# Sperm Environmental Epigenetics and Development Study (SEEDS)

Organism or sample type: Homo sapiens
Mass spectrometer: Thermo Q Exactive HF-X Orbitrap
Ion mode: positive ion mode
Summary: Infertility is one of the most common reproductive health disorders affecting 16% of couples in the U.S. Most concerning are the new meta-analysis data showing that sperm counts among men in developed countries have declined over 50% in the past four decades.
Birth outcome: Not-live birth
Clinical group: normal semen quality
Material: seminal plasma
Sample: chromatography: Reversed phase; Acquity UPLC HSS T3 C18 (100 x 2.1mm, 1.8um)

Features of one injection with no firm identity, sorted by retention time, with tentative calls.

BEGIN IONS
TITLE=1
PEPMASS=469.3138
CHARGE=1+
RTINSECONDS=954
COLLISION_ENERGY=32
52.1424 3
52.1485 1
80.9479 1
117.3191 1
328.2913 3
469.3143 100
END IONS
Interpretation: Tentative composition C22H47NO7P+. What was isolated is the M+1 isotope of that ion.

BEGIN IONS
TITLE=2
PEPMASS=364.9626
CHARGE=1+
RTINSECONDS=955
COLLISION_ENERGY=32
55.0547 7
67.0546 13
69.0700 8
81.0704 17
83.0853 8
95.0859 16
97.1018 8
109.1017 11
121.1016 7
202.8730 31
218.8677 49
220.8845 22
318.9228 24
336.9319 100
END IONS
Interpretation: Likely inorganic or metal-containing ion. A better scan would help confirm this.

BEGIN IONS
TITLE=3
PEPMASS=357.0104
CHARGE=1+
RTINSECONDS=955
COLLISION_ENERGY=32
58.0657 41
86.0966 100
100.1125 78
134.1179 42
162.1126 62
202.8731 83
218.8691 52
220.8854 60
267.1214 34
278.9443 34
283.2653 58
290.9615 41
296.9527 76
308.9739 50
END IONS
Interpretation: Likely inorganic or metal-containing ion. The spectrum may be mixed.

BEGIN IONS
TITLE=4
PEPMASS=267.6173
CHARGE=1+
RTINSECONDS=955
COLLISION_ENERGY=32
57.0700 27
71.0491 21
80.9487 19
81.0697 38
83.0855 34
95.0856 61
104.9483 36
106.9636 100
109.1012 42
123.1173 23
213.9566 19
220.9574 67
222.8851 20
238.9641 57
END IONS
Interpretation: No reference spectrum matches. No confident formula. Low-mass fragments fit 57.0700 C4H9+. The spectrum may be mixed.

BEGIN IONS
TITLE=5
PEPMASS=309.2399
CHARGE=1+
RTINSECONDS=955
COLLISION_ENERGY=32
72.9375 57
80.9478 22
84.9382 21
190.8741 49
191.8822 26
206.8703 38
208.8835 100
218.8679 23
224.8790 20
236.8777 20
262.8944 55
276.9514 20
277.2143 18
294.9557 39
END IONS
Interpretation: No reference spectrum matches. No confident formula. The spectrum may be mixed.

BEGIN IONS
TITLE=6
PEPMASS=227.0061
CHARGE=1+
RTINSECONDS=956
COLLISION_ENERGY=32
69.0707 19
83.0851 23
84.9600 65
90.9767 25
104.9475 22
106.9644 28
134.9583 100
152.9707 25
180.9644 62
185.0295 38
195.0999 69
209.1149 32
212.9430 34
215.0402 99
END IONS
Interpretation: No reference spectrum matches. No confident formula. Precursor loses C2H6O to 180.9644. The spectrum may be mixed.

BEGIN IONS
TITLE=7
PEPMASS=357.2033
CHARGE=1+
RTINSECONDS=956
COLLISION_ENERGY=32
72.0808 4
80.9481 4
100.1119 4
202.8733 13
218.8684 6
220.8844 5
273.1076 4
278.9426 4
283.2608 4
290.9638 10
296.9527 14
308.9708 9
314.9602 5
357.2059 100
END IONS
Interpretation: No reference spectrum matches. No confident formula. Low-mass fragments fit 100.1119 C6H14N+, 72.0808 C4H10N+.

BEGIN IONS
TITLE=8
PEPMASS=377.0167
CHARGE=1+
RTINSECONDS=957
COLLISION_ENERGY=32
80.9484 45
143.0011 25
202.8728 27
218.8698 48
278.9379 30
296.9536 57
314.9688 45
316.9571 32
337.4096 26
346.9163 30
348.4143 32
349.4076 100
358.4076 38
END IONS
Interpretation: Likely inorganic or metal-containing ion.

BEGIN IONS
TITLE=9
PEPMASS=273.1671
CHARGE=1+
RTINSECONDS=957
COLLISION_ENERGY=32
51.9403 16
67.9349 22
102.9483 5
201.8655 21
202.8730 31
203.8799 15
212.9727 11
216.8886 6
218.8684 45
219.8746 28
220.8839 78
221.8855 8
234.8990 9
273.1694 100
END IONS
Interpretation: Likely inorganic or metal-containing ion. The spectrum may be mixed.

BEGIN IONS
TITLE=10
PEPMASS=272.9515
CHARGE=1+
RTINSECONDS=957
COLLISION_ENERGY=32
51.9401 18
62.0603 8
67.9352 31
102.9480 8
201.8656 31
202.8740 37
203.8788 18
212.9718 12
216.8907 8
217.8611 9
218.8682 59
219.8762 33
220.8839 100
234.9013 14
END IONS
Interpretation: Likely inorganic or metal-containing ion. The spectrum may be mixed.

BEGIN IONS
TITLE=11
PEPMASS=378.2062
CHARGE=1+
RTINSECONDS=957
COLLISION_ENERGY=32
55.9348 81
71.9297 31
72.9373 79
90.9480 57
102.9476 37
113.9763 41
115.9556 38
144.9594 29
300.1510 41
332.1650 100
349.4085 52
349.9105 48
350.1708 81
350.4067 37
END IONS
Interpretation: Probably not a sample metabolite as such: iron adduct ion, FeC17H38O5+.

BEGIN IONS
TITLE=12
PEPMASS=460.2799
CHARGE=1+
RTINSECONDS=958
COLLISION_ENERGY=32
120.9663 4
145.9979 5 C2H6NNaO3P+
176.9924 27 C3H7NaO5P+
195.0033 5 C3H9NaO6P+
337.2713 2
399.2268 8 C19H37NaO5P+
417.2375 100 C19H39NaO6P+
460.2801 24 C21H44NNaO6P+ (precursor)
END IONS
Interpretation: Tentatively the lipid LPE O-16:1 (C21H44NO6P, [M+Na]+).

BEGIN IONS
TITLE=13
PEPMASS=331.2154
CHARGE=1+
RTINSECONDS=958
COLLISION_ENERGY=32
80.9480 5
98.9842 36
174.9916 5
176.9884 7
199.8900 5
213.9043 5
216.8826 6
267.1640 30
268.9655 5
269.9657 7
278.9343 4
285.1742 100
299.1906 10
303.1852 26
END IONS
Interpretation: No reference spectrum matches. No confident formula. Precursor loses C2H6O to 285.1742. The spectrum may be mixed.

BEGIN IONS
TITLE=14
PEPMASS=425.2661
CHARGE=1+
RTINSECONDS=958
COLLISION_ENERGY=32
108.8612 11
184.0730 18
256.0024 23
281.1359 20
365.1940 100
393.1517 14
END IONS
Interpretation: Tentative composition C25H38NaO4+. This ion alone may not settle the call. The spectrum may be mixed.

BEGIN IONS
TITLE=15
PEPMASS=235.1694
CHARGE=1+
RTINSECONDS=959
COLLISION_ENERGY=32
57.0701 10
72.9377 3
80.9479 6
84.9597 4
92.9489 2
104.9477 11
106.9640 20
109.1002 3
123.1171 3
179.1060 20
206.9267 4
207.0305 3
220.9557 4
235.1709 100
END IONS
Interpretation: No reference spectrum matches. No confident formula. Precursor loses C4H8 to 179.1060. Low-mass fragments fit 123.1171 C9H15+, 57.0701 C4H9+. The spectrum may be mixed.

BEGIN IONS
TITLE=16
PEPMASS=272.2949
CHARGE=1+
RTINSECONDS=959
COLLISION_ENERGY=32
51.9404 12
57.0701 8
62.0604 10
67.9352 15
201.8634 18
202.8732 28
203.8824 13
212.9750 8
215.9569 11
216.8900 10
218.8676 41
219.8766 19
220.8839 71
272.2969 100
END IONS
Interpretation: Likely inorganic or metal-containing ion. The spectrum may be mixed.

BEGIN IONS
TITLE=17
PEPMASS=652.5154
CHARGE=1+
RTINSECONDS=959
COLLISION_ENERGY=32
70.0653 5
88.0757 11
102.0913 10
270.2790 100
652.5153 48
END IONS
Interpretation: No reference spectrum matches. Tentative formulas, best first: C38H70NO7+ (score 0.89, explains 100%). The first would be C38H69NO7 as [M+H]+. Assuming C38H70NO7+: fragments: 270.2790 C17H36NO+, 102.0913 C5H12NO+, 88.0757 C4H10NO+, 70.0653 C4H8N+.

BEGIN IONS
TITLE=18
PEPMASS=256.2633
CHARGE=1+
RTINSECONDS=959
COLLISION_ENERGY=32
57.0702 3 C4H9+
64.0609 1
71.0856 1 C5H11+
74.0599 2 C3H8NO+
80.9476 1
88.0757 7 C4H10NO+
102.0913 4 C5H12NO+
116.1070 2 C6H14NO+
130.1224 1 C7H16NO+
166.9450 1
168.9252 1
186.9352 1
196.9564 2
256.2632 100 C16H34NO+ (precursor)
END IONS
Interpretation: [M+H]+ of C16H33NO; probably Palmitamide, CCCCCCCCCCCCCCCC(N)=O or a near isomer. Class: Fatty Acyls.
Structure candidates for C16H33NO [M+H]+, most likely first: Palmitamide, CCCCCCCCCCCCCCCC(N)=O (0.84) | none of these (0.16)

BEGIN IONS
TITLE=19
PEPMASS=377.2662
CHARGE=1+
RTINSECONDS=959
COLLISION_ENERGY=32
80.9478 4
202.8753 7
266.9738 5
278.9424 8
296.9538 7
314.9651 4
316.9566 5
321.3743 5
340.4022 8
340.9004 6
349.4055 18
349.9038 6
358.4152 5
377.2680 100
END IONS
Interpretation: Composition C21H38NaO4+; not identified further. This ion alone may not settle the call.

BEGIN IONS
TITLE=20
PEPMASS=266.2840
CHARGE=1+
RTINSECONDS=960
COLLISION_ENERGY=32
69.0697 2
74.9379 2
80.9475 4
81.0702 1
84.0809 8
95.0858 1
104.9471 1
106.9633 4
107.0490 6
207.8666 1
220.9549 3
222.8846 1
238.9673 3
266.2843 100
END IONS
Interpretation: Tentative composition C18H36N+. Possibly formed in the source.

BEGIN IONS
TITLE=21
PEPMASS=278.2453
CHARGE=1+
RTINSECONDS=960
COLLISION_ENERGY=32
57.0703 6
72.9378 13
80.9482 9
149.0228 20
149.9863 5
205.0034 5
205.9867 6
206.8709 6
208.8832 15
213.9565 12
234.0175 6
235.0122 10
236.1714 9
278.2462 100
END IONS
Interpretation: Composition C16H33NNaO+; not identified further. This ion alone may not settle the call.

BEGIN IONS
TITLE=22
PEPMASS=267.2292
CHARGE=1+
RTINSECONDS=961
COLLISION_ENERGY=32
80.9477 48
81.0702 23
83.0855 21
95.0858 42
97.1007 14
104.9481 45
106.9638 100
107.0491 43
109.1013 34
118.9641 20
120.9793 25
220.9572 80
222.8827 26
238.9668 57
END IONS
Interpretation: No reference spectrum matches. No confident formula. The spectrum may be mixed.

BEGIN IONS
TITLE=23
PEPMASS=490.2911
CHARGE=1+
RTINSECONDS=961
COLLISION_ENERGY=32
57.0699 7 C4H9+
80.9477 17
82.9447 13
120.9663 13
195.0070 11
241.9784 8
294.7721 8
327.2881 19
429.2337 24
447.2471 100 C20H41NaO7P+
490.2921 41 C22H46NNaO7P+ (precursor)
END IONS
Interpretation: Tentative composition C22H46NNaO7P+. A better scan would help confirm this.

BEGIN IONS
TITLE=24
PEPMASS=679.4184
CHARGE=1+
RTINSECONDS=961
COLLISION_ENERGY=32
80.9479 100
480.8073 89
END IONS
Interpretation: Tentative composition C39H60NaO8+. A better scan would help confirm this.

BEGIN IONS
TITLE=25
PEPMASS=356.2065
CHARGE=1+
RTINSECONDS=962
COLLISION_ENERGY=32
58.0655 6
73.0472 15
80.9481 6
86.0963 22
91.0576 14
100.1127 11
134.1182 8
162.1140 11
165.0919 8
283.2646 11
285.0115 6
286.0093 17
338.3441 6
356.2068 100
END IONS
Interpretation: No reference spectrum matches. No confident formula. Low-mass fragments fit 134.1182 C6H16NO2+, 100.1127 C6H14N+, 86.0963 C5H12N+, 58.0655 C3H8N+. Often a marker: 86.0963 (leucine or isoleucine immonium); isomers are possible. The spectrum may be mixed.

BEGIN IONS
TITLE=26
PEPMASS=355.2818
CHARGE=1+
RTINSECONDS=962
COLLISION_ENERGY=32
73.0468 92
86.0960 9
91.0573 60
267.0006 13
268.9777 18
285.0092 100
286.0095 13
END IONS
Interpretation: Likely siloxane background ion. The spectrum may be mixed.

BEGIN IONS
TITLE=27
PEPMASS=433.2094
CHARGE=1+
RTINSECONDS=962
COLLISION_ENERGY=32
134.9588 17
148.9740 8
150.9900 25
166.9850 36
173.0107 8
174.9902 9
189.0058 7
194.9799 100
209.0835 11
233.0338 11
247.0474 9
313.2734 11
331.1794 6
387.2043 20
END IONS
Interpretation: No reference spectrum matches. Tentative formulas, best first: C20H34ClN2O6+ (score 0.35, explains 77%). Precursor loses CH2O2 to 387.2043.

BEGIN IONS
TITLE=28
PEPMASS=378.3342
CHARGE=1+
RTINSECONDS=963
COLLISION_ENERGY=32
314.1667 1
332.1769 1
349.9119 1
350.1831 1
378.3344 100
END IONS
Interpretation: Tentative composition C22H45NNaO2+. This ion alone may not settle the call.

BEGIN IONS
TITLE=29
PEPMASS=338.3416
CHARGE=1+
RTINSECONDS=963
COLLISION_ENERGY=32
57.0702 60 C4H9+
69.0702 73 C5H9+
81.0700 56 C6H9+
83.0856 95 C6H11+
95.0855 61 C7H11+
97.1013 92 C7H13+
111.1172 49 C8H15+
135.1170 55 C10H15+
202.8736 69
220.8838 54
303.3039 69 C22H39+
310.9308 68
321.3151 100 C22H41O+
322.9518 56
END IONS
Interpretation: Likely the lipid FA 22:1 amide (C22H43NO, [M+H]+).
